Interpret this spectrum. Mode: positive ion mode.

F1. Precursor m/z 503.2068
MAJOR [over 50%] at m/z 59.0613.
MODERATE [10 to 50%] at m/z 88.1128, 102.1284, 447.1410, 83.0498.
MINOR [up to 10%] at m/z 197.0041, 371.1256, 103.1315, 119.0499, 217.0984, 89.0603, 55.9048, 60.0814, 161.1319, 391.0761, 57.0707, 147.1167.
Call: By mass alone: 102.1284 C6H16N+, 88.1128 C5H14N+, 59.0613 C2H7N2+. Elutes at 153 s.

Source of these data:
Acquired on: Q-Exactive
Preparation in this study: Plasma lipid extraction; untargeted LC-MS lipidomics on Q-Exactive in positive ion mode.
Run type: pooled QC
Data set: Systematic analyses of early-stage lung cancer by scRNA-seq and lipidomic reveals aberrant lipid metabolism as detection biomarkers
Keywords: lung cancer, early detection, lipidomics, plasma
